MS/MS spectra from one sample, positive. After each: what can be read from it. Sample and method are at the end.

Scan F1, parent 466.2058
[91.055,40%] (C7H7+)
[95.086,36%] (C7H11+)
[107.086,39%] (C8H11+)
[123.080,47%]
[133.101,41%]
[143.034,60%] (C6H7O4+)
[155.070,44%] (C8H11O3+)
[367.190,44%]
[385.157,45%]
[385.204,77%]
[403.168,79%]
[403.222,59%]
[413.198,67%]
[431.167,92%]
[431.217,97%]
[449.171,100%]
[449.224,38%]
[466.202,50%]
Result: C23H32NO9+; most likely C23H28O9 as [M+NH4]+. No structure assigned. RT = 432 s

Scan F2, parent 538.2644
[95.086,41%] (C7H11+)
[107.086,52%] (C8H11+)
[119.086,49%] (C9H11+)
[121.101,55%]
[123.080,41%]
[133.102,48%]
[135.080,41%]
[145.101,41%]
[149.096,41%]
[159.117,45%]
[161.096,40%]
[175.112,44%] (C12H15O+)
[189.091,42%] (C12H13O2+)
[205.122,39%] (C13H17O2+)
[217.122,41%]
[475.182,40%]
[503.236,100%]
[521.190,49%]
Result: Ion formula C27H40NO10+; adduct and structure open. RT = 433 s

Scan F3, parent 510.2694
[107.086,62%] (C8H11+)
[109.065,68%] (C7H9O+)
[109.102,52%] (C8H13+)
[119.086,47%] (C9H11+)
[121.101,61%]
[123.081,51%]
[133.101,65%]
[135.081,53%]
[147.117,46%] (C11H15+)
[159.117,49%]
[161.096,47%]
[179.107,48%] (C11H15O2+)
[429.181,53%]
[447.195,66%]
[457.229,55%]
[475.184,100%]
[475.236,58%]
[493.203,67%]
Result: Best ion formula, uncertain: C26H40NO9+. This spectrum alone may not be enough to confirm it. RT = 466 s

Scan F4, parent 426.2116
[119.086,47%] (C9H11+)
[121.101,40%]
[271.133,39%]
[285.149,41%] (C18H21O3+ loss of C3H11NO5)
[303.159,41%] (C18H23O4+ loss of C3H9NO4)
[313.144,40%] (C19H21O4+ loss of C2H11NO4)
[331.154,62%] (C19H23O5+ loss of C2H9NO3)
[331.191,44%] (C20H27O4+ loss of CH5NO4)
[345.170,48%] (C20H25O5+ loss of CH7NO3)
[349.165,52%] (C19H25O6+ loss of C2H7NO2)
[359.147,43%]
[363.180,74%] (C20H27O6+ loss of CH5NO2)
[373.201,60%]
[377.159,84%] (C20H25O7+ loss of CH7NO)
[377.197,40%]
[391.174,100%]
[391.213,73%]
[409.183,60%]
Result: C21H32NO8+; most likely C21H28O8 as [M+NH4]+. No structure assigned. RT = 493 s

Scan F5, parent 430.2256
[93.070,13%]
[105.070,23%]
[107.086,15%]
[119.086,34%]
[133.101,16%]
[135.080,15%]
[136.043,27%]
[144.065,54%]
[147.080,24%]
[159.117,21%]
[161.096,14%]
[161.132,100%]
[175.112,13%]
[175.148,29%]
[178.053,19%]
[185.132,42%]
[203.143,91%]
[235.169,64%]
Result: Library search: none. Formula candidates: C21H36NO6S+ (score 0.84, explains 100%). If C21H36NO6S+: fragments: 235.169 C15H23O2+, 203.143 C14H19O+, 185.132 C14H17+, 178.053 C6H12NO3S+, 175.148 C13H19+, 175.112 C12H15O+, 161.132 C12H17+, 147.080 C10H11O+, 144.065 C6H10NO3+, 136.043 C4H10NO2S+, 119.086 C9H11+, 107.086 C8H11+, 105.070 C8H9+, 93.070 C7H9+. RT = 500 s

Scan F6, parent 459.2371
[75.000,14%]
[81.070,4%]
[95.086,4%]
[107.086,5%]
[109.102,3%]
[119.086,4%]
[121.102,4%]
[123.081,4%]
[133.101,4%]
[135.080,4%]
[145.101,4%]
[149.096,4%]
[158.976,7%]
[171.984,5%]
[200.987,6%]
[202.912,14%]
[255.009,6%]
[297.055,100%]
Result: Best ion formula, uncertain: C26H35O7+. A better scan would help confirm this. Much of the strong signal is not assigned to this ion. RT = 507 s

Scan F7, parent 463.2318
[81.070,63%] (C6H9+)
[93.070,63%] (C7H9+)
[107.086,100%] (C8H11+)
[109.065,75%] (C7H9O+)
[119.086,77%] (C9H11+)
[121.065,56%] (C8H9O+)
[121.101,86%]
[123.080,81%]
[131.086,58%] (C10H11+)
[133.101,87%]
[135.080,63%]
[145.101,62%]
[149.096,67%]
[157.101,63%]
[159.117,58%]
[161.096,64%]
[175.112,59%] (C12H15O+)
[299.052,96%]
Result: Best ion formula, uncertain: C25H35O8+. RT = 513 s

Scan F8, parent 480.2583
[95.050,41%] (C6H7O+)
[95.086,51%] (C7H11+)
[105.070,39%] (C8H9+)
[107.086,56%] (C8H11+)
[109.065,44%] (C7H9O+)
[109.101,49%] (C8H13+)
[119.086,45%] (C9H11+)
[121.101,71%]
[133.101,64%]
[145.101,39%]
[149.096,40%]
[159.116,38%]
[161.096,42%]
[399.217,44%] (C24H31O5+ loss of CH7NO3)
[413.195,46%] (C24H29O6+ loss of CH9NO2)
[431.215,48%]
[445.221,100%]
[463.239,41%]
Result: C25H38NO8+; most likely C25H34O8 as [M+NH4]+. No structure assigned. RT = 540 s

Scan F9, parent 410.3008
[107.086,6%] (C8H11+)
[119.086,5%] (C9H11+)
[121.101,6%]
[133.101,5%]
[184.170,20%] (C11H22NO+)
[212.164,76%] (C12H22NO2+ loss of C10H18N2O2)
[311.232,100%] (C17H31N2O3+ loss of C5H9NO)
[315.159,9%]
[315.196,7%]
[329.174,5%]
[333.170,8%]
[343.154,6%]
[347.185,7%]
[357.206,7%]
[361.164,11%]
[375.179,13%]
[375.217,12%]
[393.188,12%]
Result: Best ion formula, uncertain: C22H40N3O4+. RT = 542 s

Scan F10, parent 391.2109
[95.086,32%] (C7H11+)
[107.086,31%] (C8H11+)
[119.086,33%] (C9H11+)
[121.101,34%]
[133.101,32%]
[135.081,27%]
[145.101,28%]
[149.023,100%] (C8H5O3+)
[159.117,27%]
[173.096,25%]
[187.112,25%]
[313.180,33%] (C20H25O3+ loss of C2H6O3)
[331.153,26%]
[331.191,26%] (C20H27O4+ loss of C2H4O2)
[341.175,32%] (C21H25O4+ loss of CH6O2)
[359.185,28%] (C21H27O5+ loss of CH4O)
[373.200,43%]
[391.210,91%] (C22H31O6+ precursor)
Result: C22H31O6+; most likely C22H30O6 as [M+H]+. No structure assigned. RT = 546 s.
Structure candidates for C22H30O6 [M+H]+, most likely first: Neoquassin, COC1=CC(C)C2CC3OC(O)CC4C(C)=C(OC)C(=O)C(C2(C)C1=O)C34C, p=44%; Picrasin D, COC1=CC(C)C2CC3OC(=O)CC4C(C)C5OCOC5C(C2(C)C1=O)C34C, p=7%; other, p=49%

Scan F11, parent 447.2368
[81.070,48%] (C6H9+)
[95.086,60%] (C7H11+)
[97.102,45%] (C7H13+)
[107.086,85%] (C8H11+)
[109.065,51%] (C7H9O+)
[109.101,55%] (C8H13+)
[119.086,67%] (C9H11+)
[121.101,61%]
[123.081,52%]
[125.096,100%] (C8H13O+)
[133.101,54%]
[135.080,74%]
[137.096,44%] (C9H13O+)
[145.101,54%]
[147.117,47%] (C11H15+)
[161.096,54%]
[227.126,94%]
[429.250,54%]
Result: C25H35O7+; most likely C25H34O7 as [M+H]+. No structure assigned. RT = 557 s

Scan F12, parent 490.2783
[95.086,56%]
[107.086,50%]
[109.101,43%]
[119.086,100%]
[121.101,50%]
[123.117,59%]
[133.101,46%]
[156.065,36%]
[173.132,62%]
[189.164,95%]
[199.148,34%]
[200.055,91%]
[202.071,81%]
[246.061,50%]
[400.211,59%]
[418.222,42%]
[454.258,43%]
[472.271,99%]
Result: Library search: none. Formula candidates: C27H40NO7+ (score 0.89, explains 87%). If C27H40NO7+: fragment formulas: 472.271 C27H38NO6+, 454.258 C27H36NO5+, 418.222 C23H32NO6+, 246.061 C9H12NO7+, 202.071 C8H12NO5+, 200.055 C8H10NO5+, 199.148 C15H19+, 189.164 C14H21+, 173.132 C13H17+, 156.065 C7H10NO3+, 123.117 C9H15+, 119.086 C9H11+, 109.101 C8H13+, 107.086 C8H11+, 95.086 C7H11+. Mass differences fit 2 H2O to 454.258. RT = 558 s

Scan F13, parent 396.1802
[105.070,3%]
[107.086,3%]
[119.086,3%]
[121.065,100%] (C8H9O+)
[137.060,8%] (C8H9O2+)
[151.075,3%]
[165.091,8%] (C10H13O2+)
[193.086,11%] (C11H13O3+)
[204.102,11%] (C12H14NO2+ loss of C11H12O3)
[301.180,4%]
[315.195,3%]
[319.191,3%]
[329.175,4%] (C20H25O4+ loss of C3HNO)
[333.206,3%]
[343.190,2%]
[347.186,6%]
[361.201,6%]
[379.213,4%]
Result: Best ion formula, uncertain: C23H26NO5+. RT = 569 s

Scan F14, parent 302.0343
[87.045,17%] (C4H7O2+)
[95.086,4%]
[115.039,100%] (C5H7O3+ loss of C8H7Cl2N)
[133.101,4%]
[170.976,3%]
[185.132,7%]
[188.003,43%] (C8H8Cl2N+ loss of C5H6O3)
[214.158,6%]
[225.148,8%]
[228.141,4%]
[242.013,8%] (C11H10Cl2NO+ loss of C2H4O2)
[242.125,5%]
[242.157,7%]
[256.176,4%]
[270.008,33%] (C12H10Cl2NO2+ loss of CH4O)
[270.150,5%]
[284.170,6%]
[302.031,4%]
Result: C13H14Cl2NO3+; most likely C13H13Cl2NO3 as [M+H]+. No structure assigned. RT = 576 s

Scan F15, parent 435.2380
[81.070,62%] (C6H9+)
[93.070,63%] (C7H9+)
[95.086,100%] (C7H11+)
[105.070,59%] (C8H9+)
[107.086,95%] (C8H11+)
[109.101,66%] (C8H13+)
[119.086,85%] (C9H11+)
[121.101,97%]
[123.080,64%]
[123.117,53%] (C9H15+)
[133.101,79%]
[135.080,72%]
[145.101,71%]
[147.117,63%] (C11H15+)
[149.096,57%]
[159.117,68%]
[173.096,59%]
[175.112,57%] (C12H15O+)
Result: Best ion formula, uncertain: C24H35O7+. RT = 584 s

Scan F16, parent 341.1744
[81.070,20%] (C6H9+)
[93.070,20%] (C7H9+)
[95.086,24%] (C7H11+)
[107.086,24%] (C8H11+)
[119.086,23%] (C9H11+)
[145.101,20%]
[207.101,87%]
[235.094,37%]
[249.128,21%] (C18H17O+ loss of C3H8O3)
[252.115,25%] (C17H16O2+•)
[253.107,22%]
[254.130,24%] (C17H18O2+•)
[267.140,87%]
[281.154,43%] (C19H21O2+ loss of C2H4O2)
[309.148,47%] (C20H21O3+ loss of CH4O)
[323.200,21%]
[326.151,24%] (C20H22O4+•)
[341.174,100%] (C21H25O4+ precursor)
Result: Ion formula C21H25O4+; adduct and structure open. RT = 595 s

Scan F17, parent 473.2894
[81.070,70%] (C6H9+)
[93.070,56%] (C7H9+)
[95.086,89%] (C7H11+)
[107.086,90%] (C8H11+)
[109.101,70%] (C8H13+)
[119.086,81%] (C9H11+)
[121.101,100%]
[123.080,52%]
[123.117,59%] (C9H15+)
[133.101,98%]
[135.080,61%]
[135.117,59%] (C10H15+)
[145.101,67%]
[147.117,59%] (C11H15+)
[149.096,53%]
[157.101,48%]
[159.117,66%]
[173.132,48%] (C13H17+)
Result: Best ion formula, uncertain: C28H41O6+. This ion alone may not settle the call. RT = 612 s

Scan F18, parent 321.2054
[81.070,55%] (C6H9+)
[95.086,44%] (C7H11+)
[97.065,92%] (C6H9O+)
[107.086,44%] (C8H11+)
[109.102,46%] (C8H13+)
[119.086,43%] (C9H11+)
[121.101,35%]
[133.101,41%]
[147.117,36%] (C11H15+ loss of C8H14O4)
[159.117,31%]
[193.122,68%] (C12H17O2+ loss of C7H12O2)
[205.122,80%] (C13H17O2+ loss of C6H12O2)
[211.148,34%] (C16H19+ loss of C3H10O4)
[233.153,39%] (C15H21O2+ loss of C4H8O2)
[257.153,40%]
[261.185,62%] (C17H25O2+ loss of C2H4O2)
[289.180,100%] (C18H25O3+ loss of CH4O)
[303.232,32%]
Result: C19H29O4+; most likely C19H28O4 as [M+H]+. No structure assigned. RT = 636 s

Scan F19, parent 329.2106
[81.070,18%] (C6H9+)
[95.086,21%] (C7H11+)
[107.086,22%] (C8H11+)
[119.086,19%] (C9H11+)
[121.101,21%]
[133.101,18%]
[145.101,22%]
[159.117,21%]
[171.116,17%] (C13H15+ loss of C8H14O3)
[187.112,24%]
[199.112,18%] (C14H15O+ loss of C7H14O2)
[251.179,18%] (C19H23+ loss of C2H6O3)
[255.174,41%] (C18H23O+ loss of C3H6O2)
[269.190,61%] (C19H25O+ loss of C2H4O2)
[273.148,22%]
[297.184,100%]
[311.200,18%] (C21H27O2+ loss of H2O)
[329.211,95%] (C21H29O3+ precursor)
Result: Ion formula C21H29O3+; adduct and structure open. RT = 643 s

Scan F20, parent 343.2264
[95.086,8%] (C7H11+)
[107.086,8%] (C8H11+)
[119.086,9%] (C9H11+)
[133.101,7%]
[161.096,10%]
[185.132,7%] (C14H17+ loss of C8H14O3)
[197.133,8%] (C15H17+ loss of C7H14O3)
[203.107,29%] (C13H15O2+ loss of C9H16O)
[227.143,7%] (C16H19O+ loss of C6H12O2)
[241.122,7%] (C16H17O2+ loss of C6H14O)
[251.179,7%] (C19H23+ loss of C3H8O3)
[269.156,10%]
[269.186,7%]
[283.206,11%] (C20H27O+ loss of C2H4O2)
[311.164,7%]
[311.200,39%]
[325.216,21%] (C22H29O2+ loss of H2O)
[343.227,100%] (C22H31O3+ precursor)
Result: Ion formula C22H31O3+; adduct and structure open. RT = 651 s.
Structure candidates for C22H32O4 [M+H-H2O]+, most likely first: Iloprost, CC#CCC(C)C(O)C=CC1C(O)CC2CC(=CCCCC(=O)O)CC21, p=16%; COC(=O)C1=CC2(OC)OC1CC1C3=C(C(C)C)CCC3(C)CCC12C, p=3%; other, p=81%

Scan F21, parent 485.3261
[81.070,41%] (C6H9+)
[95.086,47%] (C7H11+)
[107.086,47%] (C8H11+)
[109.101,45%] (C8H13+)
[115.039,51%] (C5H7O3+)
[119.086,43%] (C9H11+)
[121.101,45%]
[133.101,48%]
[135.117,30%] (C10H15+)
[145.101,42%]
[147.117,35%] (C11H15+)
[159.117,32%]
[161.096,29%]
[187.148,33%] (C14H19+)
[215.143,92%] (C15H19O+)
[311.199,33%]
[312.204,100%]
[453.342,36%]
Result: Ion formula C30H45O5+; adduct and structure open. RT = 654 s

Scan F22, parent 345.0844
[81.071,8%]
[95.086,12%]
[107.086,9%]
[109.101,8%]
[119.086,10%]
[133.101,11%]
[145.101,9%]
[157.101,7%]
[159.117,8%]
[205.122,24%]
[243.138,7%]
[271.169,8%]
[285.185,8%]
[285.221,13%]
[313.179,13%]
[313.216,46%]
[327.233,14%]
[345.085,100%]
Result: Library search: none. Formula: undetermined. By mass alone: 119.086 C9H11+, 109.101 C8H13+, 107.086 C8H11+, 95.086 C7H11+, 81.071 C6H9+. RT = 655 s

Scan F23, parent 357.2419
[81.070,20%] (C6H9+)
[93.070,22%] (C7H9+)
[95.086,28%] (C7H11+)
[107.086,21%] (C8H11+)
[109.102,24%] (C8H13+)
[119.086,24%] (C9H11+)
[121.102,24%]
[133.101,23%]
[145.101,17%]
[147.117,21%] (C11H15+)
[157.101,18%]
[159.117,22%]
[213.127,23%] (C15H17O+ loss of C8H16O2)
[255.138,18%] (C17H19O2+ loss of C6H14O)
[283.206,40%] (C20H27O+ loss of C3H6O2)
[297.221,27%] (C21H29O+ loss of C2H4O2)
[325.216,100%]
[357.242,87%] (C23H33O3+ precursor)
Result: Ion formula C23H33O3+; adduct and structure open. RT = 657 s

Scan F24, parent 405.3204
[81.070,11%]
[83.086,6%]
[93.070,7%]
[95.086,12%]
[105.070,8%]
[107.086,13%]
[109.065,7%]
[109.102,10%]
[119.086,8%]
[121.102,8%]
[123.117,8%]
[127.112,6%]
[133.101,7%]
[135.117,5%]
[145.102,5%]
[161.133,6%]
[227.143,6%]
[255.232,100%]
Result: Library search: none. Formula candidates: C22H45O6+ (score 0.84, explains 96%). Top candidate: [M+H]+ of C22H44O6. If C22H45O6+: peaks explained: 255.232 C16H31O2+, 161.133 C12H17+, 135.117 C10H15+, 127.112 C8H15O+, 123.117 C9H15+, 119.086 C9H11+, 109.102 C8H13+, 109.065 C7H9O+, 107.086 C8H11+, 105.070 C8H9+, 95.086 C7H11+, 93.070 C7H9+, 83.086 C6H11+, 81.070 C6H9+. RT = 663 s

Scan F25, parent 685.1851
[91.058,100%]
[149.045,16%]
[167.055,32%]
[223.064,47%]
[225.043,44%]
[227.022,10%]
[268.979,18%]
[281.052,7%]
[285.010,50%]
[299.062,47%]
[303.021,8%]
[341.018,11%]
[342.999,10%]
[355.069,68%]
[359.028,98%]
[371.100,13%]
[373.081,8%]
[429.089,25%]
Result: Likely siloxane background ion. RT = 712 s

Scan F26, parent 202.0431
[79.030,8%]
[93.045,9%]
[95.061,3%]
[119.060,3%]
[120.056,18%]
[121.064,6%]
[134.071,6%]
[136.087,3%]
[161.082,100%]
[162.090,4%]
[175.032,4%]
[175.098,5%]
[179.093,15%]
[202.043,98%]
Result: Ion formula C10H8N3S+; adduct and structure open. RT = 760 s

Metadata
Source given for the study: environmental samples
MS platform: Q Exactive
Preparation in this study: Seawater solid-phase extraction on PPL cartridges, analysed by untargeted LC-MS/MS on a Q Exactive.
Sample metadata: extract: PPL solid-phase extraction; material: coastal sea water DOM
Title: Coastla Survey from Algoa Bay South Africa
